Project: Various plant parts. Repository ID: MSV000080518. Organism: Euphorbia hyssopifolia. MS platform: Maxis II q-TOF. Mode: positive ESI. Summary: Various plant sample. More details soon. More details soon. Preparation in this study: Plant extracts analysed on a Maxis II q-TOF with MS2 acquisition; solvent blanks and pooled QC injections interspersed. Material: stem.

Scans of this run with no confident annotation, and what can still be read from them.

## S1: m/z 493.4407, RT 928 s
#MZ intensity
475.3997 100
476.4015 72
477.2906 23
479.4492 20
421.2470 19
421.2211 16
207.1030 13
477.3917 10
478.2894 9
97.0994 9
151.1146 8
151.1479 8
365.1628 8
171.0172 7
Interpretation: Small ions: 151.1479 C11H19+. No formula scored well. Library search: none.

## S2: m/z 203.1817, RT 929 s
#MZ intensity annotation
203.1792 100 C15H23+ (precursor)
147.1157 20
107.0857 13 C8H11+ (C7H12 lost)
161.1353 9
95.0838 8
109.1022 8 C8H13+ (C7H10 lost)
133.1018 8 C10H13+ (C5H10 lost)
81.0722 7
105.0707 5 C8H9+ (C7H14 lost)
119.0859 5 C9H11+ (C6H12 lost)
123.1174 5 C9H15+ (C6H8 lost)
175.1480 3 C13H19+ (C2H4 lost)
121.0998 2
111.1156 2
Interpretation: Ion C15H23+, likely [M+H-H2O]+ of C15H24O; structure open. A better scan would help confirm this. Estimated probability 0.85.

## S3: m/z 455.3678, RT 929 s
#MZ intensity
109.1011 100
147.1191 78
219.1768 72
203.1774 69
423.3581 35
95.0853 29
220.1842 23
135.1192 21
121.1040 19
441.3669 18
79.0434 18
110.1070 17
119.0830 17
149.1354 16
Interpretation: Best ion formula, uncertain: C29H47N2O2+. A better scan would help confirm this. Some main peaks are unassigned, so the spectrum may be mixed.

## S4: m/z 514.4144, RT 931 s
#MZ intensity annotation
199.0606 100 C9H11O5+
181.0500 77 C9H9O4+
421.3107 71
255.1228 58 C13H19O5+
311.1851 27
497.3814 13
422.3138 12
200.0630 12
367.2481 11
256.1255 9
423.3103 9
182.0508 7
312.1883 5
109.0652 4 C7H9O+
Interpretation: Ion C29H56NO6+, likely [M+NH4]+ of C29H52O6; structure open. Estimated probability 0.71.

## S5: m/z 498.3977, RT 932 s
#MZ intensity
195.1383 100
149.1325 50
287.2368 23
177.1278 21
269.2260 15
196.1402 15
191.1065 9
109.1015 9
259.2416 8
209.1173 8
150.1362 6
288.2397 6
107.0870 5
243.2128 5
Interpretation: Candidate ion formulas, none certain: C32H52NO3+, score 0.78. If C32H52NO3+: peaks explained: 287.2368 C20H31O+, 269.2260 C20H29+, 259.2416 C19H31+, 209.1173 C12H17O3+, 195.1383 C12H19O2+, 191.1065 C12H15O2+, 177.1278 C12H17O+, 109.1015 C8H13+. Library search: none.

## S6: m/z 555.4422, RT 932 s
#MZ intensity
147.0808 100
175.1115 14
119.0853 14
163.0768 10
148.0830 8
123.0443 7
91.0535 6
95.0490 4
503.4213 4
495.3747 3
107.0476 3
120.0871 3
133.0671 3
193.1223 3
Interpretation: Small ions: 123.0443 C7H7O2+, 119.0853 C9H11+. No formula scored well. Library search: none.

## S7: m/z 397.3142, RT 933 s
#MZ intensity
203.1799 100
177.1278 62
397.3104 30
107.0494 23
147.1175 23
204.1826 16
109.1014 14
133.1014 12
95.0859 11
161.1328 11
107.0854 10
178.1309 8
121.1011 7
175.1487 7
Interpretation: Candidate ion formulas, none certain: C27H41O2+, score 0.76. If C27H41O2+: fragment formulas: 203.1799 C15H23+, 177.1278 C12H17O+, 175.1487 C13H19+, 161.1328 C12H17+, 133.1014 C10H13+, 109.1014 C8H13+, 107.0854 C8H11+, 107.0494 C7H7O+, 95.0859 C7H11+. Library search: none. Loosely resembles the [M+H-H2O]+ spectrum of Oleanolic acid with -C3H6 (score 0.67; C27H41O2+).

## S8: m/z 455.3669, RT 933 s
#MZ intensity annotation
203.1789 100 C15H23+
147.1171 33
109.1013 27 C8H13+
177.1273 25 C12H17O+
121.1016 20
195.1376 18 C12H19O2+
161.1325 16 C12H17+
149.1323 15
107.0853 14 C8H11+
95.0852 13 C7H11+
133.1007 12 C10H13+
107.0480 11
441.3752 11
119.0856 10 C9H11+
Interpretation: Best ion formula, uncertain: C29H47N2O2+. A better scan would help confirm this. Estimated probability 0.78.

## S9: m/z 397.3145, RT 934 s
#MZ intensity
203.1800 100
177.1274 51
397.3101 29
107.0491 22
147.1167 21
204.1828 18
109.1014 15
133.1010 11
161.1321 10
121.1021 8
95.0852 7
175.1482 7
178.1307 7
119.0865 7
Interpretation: Candidate ion formulas, none certain: C27H41O2+, score 0.51. If C27H41O2+: assigned ions: 203.1800 C15H23+, 177.1274 C12H17O+, 175.1482 C13H19+, 161.1321 C12H17+, 133.1010 C10H13+, 119.0865 C9H11+, 109.1014 C8H13+, 107.0491 C7H7O+, 95.0852 C7H11+. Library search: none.

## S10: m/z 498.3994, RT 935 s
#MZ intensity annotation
195.1387 100 C12H19O2+
149.1331 52
287.2372 24 C20H31O+
177.1277 23 C12H17O+
196.1414 16
269.2266 16 C20H29+
259.2415 8 C19H31+
109.1014 7 C8H13+
150.1354 6
288.2405 6
159.1177 5 C12H15+
243.2111 5 C18H27+
135.1165 4 C10H15+
270.2297 3
Interpretation: Best ion formula, uncertain: C32H52NO3+. Another ion of the same compound would help confirm this. Estimated probability 0.65.

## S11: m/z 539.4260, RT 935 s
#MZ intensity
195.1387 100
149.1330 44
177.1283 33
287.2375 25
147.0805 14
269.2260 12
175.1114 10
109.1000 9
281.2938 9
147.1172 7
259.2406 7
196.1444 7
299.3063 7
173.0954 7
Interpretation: Candidate ion formulas, none certain: C34H55N2O3+, score 0.52. If right, neutral C34H54N2O3, [M+H]+. If C34H55N2O3+: assigned ions: 299.3063 C18H39N2O+, 287.2375 C20H31O+, 269.2260 C20H29+, 195.1387 C12H19O2+, 177.1283 C12H17O+, 175.1114 C12H15O+, 173.0954 C12H13O+, 147.0805 C10H11O+. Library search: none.

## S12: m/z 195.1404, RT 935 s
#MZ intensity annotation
149.1329 100
177.1280 51 C12H17O+ (H2O lost)
107.0495 51 C7H7O+ (C5H12O lost)
93.0699 41 C7H9+
109.1016 40 C8H13+ (C4H6O2 lost)
107.0855 33 C8H11+ (C4H8O2 lost)
81.0709 32 C6H9+
95.0860 28 C7H11+
195.1383 28 C12H19O2+ (precursor)
79.0550 25 C6H7+
159.1174 23 C12H15+ (2 H2O lost)
121.1000 17
135.1184 13
111.0443 11 C6H7O2+ (C6H12 lost)
Interpretation: Ion C12H19O2+, likely [M+H]+ of C12H18O2; structure open. Estimated probability 0.88.

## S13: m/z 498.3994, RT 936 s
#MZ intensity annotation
195.1389 100 C12H19O2+
149.1330 42
287.2378 21 C20H31O+
177.1276 20 C12H17O+
196.1416 14
269.2272 13 C20H29+
259.2426 7 C19H31+
109.1018 6 C8H13+
150.1362 5
288.2401 4
159.1176 4 C12H15+
243.2111 4 C18H27+
135.1173 4
95.0864 4
Interpretation: Best ion formula, uncertain: C32H52NO3+. Another ion of the same compound would help confirm this. Estimated probability 0.68.

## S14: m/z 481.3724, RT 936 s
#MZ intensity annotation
195.1395 100
149.1328 65
177.1283 54 C12H17O+
287.2372 47 C20H31O+
481.3653 36 C32H49O3+ (precursor)
269.2266 17 C20H29+
259.2435 17 C19H31+
109.1007 16 C8H13+
175.1107 15
196.1405 14
463.3536 13
279.1967 11 C17H27O3+
135.1162 10 C10H15+
393.3489 10
Interpretation: Best ion formula, uncertain: C32H49O3+. Estimated probability 0.86.

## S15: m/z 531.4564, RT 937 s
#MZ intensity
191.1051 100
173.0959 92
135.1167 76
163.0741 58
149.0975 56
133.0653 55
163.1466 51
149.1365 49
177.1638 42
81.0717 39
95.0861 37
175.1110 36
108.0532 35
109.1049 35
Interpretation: Small ions: 135.1167 C10H15+, 95.0861 C7H11+. No formula scored well. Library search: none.

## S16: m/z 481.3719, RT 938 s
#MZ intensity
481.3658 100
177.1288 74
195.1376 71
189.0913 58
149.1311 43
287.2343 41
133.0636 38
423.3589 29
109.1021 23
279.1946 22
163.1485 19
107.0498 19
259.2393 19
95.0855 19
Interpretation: Small ions: 163.1485 C12H19+, 109.1021 C8H13+, 107.0498 C7H7O+, 95.0855 C7H11+. No formula scored well. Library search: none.

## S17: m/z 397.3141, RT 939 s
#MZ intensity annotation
203.1797 100 C15H23+
177.1275 57 C12H17O+
397.3101 43 C27H41O2+ (precursor)
147.1163 27
107.0493 26 C7H7O+
381.3494 23
109.1013 22 C8H13+
273.2220 21 C19H29O+
161.1320 20 C12H17+
135.1167 15 C10H15+
107.0858 14 C8H11+
95.0854 14 C7H11+
204.1824 14
119.0847 14
Interpretation: Best ion formula, uncertain: C27H41O2+. A better scan would help confirm this. Estimated probability 0.86.

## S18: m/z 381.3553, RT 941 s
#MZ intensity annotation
381.3511 100 C28H45+ (precursor)
147.1193 26
161.1332 24 C12H17+
109.1012 22 C8H13+
149.1320 18
175.1487 18 C13H19+
297.2560 16
135.1180 16 C10H15+
163.1484 15 C12H19+
159.1161 12 C12H15+
203.1809 12
95.0863 12 C7H11+
123.1159 11
257.2262 11 C19H29+
Interpretation: Ion formula C28H45+; adduct and structure open. Estimated probability 1.00.
Chance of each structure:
- 24-Methylenecholesterol, C=C(CCC(C)C1CCC2C3CC=C4CC(O)CCC4(C)C3CCC12C)C(C)C as [M+H-H2O]+: 0.07
- CC(CC1=CCCCC1)C1CCC2C3CC=C4CCCCC4(C)C3CCC12C as [M+H]+: 0.04
- CC(C=CC(C)C(C)C)=C1CCC2C3CC=C4CCCCC4(C)C3CCC12C as [M+H]+: 0.03
- CCC(C)(O)CCCC(C)C1CCC2C3CC=C4CC(O)CCC4(C)C3CCC12C as [M+H-2H2O]+: 0.03
- not listed: 0.83

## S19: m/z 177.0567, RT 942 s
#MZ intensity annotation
177.0544 100 C10H9O3+ (precursor)
145.0284 78 C9H5O2+ (CH4O lost)
117.0333 27 C8H5O+ (C2H4O2 lost)
159.1165 20
118.0854 13
149.0633 12
107.0519 12
146.0278 12
133.1002 9
108.0503 9
89.0378 7 C7H5+ (C3H4O3 lost)
149.1357 6
121.1024 6
83.0877 6
Interpretation: Ion C10H9O3+, likely [M+H]+ of C10H8O3; structure open. Estimated probability 0.90.

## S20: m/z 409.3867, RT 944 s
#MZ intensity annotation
409.3815 100 C30H49+ (precursor)
245.1906 45
203.1790 37 C15H23+
191.1801 35 C14H23+
109.1013 33 C8H13+
163.1475 29 C12H19+
217.1948 28 C16H25+
149.1325 28
205.1952 26 C15H25+
123.1176 23 C9H15+
219.2113 21 C16H27+
227.1811 21
177.1635 18 C13H21+
393.3527 18 C29H45+ (CH4 lost)
Interpretation: Ion formula C30H49+; adduct and structure open. Estimated probability 1.00.

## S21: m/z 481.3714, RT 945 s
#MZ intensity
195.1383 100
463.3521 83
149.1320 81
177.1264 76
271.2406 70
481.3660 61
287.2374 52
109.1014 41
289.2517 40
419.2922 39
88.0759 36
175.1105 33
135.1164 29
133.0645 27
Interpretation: Best ion formula, uncertain: C32H49O3+.

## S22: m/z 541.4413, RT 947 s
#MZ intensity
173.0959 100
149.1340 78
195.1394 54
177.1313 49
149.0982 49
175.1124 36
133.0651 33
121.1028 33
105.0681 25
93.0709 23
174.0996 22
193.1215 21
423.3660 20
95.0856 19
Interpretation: Best ion formula, uncertain: C34H57N2O3+.

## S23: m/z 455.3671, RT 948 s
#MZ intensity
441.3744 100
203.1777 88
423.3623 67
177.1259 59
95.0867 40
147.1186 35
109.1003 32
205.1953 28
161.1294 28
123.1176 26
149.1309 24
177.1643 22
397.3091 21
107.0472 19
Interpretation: Ion formula C29H47N2O2+; adduct and structure open. Another ion of the same compound would help confirm this.

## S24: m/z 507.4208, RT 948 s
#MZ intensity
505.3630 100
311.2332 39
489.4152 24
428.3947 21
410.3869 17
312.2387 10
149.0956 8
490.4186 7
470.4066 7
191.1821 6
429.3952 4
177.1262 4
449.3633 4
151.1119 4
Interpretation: Best ion formula, uncertain: C33H56NaO2+. Another ion of the same compound would help confirm this.

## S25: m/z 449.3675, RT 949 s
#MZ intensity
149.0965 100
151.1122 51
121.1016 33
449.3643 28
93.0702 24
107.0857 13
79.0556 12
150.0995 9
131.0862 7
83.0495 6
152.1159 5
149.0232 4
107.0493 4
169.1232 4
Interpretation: Candidate ion formulas, none certain: C28H49O4+, score 0.68. If right, neutral C28H48O4, [M+H]+. If C28H49O4+: peaks explained: 169.1232 C10H17O2+, 151.1122 C10H15O+, 149.0965 C10H13O+, 149.0232 C8H5O3+, 131.0862 C10H11+, 107.0857 C8H11+, 107.0493 C7H7O+, 93.0702 C7H9+, 83.0495 C5H7O+. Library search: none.

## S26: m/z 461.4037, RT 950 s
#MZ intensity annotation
175.1119 100 C12H15O+
133.0649 31 C9H9O+
147.1168 25
177.1272 18 C12H17O+
107.0498 16 C7H7O+
176.1149 13
105.0705 8 C8H9+
109.0642 7 C7H9O+
193.1213 5
134.0680 4
148.1196 4
133.0987 3
163.1106 3
119.0856 3
Interpretation: Best ion formula, uncertain: C30H53O3+. Estimated probability 0.86.

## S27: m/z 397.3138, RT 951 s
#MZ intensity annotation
203.1796 100 C15H23+
177.1274 38 C12H17O+
107.0491 31 C7H7O+
204.1837 22
397.3108 21 C27H41O2+ (precursor)
147.1164 15
95.0864 12 C7H11+
109.1011 11 C8H13+
161.1333 9 C12H17+
107.0849 9 C8H11+
175.1507 7
178.1311 6
119.0850 6 C9H11+
105.0699 6 C8H9+
Interpretation: Ion formula C27H41O2+; adduct and structure open. A better scan would help confirm this. Estimated probability 0.91.

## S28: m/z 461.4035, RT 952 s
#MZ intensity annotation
175.1122 100 C12H15O+
133.0651 33 C9H9O+
147.1170 25
176.1149 15
107.0493 12 C7H7O+
177.1270 11 C12H17O+
105.0704 6 C8H9+
109.0647 6 C7H9O+
119.0850 4 C9H11+
134.0675 4
81.0707 3
148.1202 3
133.1001 3
461.4009 2 C30H53O3+ (precursor)
Interpretation: Best ion formula, uncertain: C30H53O3+. Estimated probability 0.86.

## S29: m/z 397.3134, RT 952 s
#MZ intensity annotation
203.1796 100 C15H23+
177.1278 42 C12H17O+
107.0492 20 C7H7O+
397.3098 19
147.1166 15
204.1821 14
109.1004 11 C8H13+
119.0855 10 C9H11+
161.1325 10 C12H17+
149.1329 8
107.0863 7 C8H11+
175.1481 7 C13H19+
95.0855 6 C7H11+
121.1006 6
Interpretation: Ion formula C27H41O2+; adduct and structure open. A better scan would help confirm this. Estimated probability 0.91.
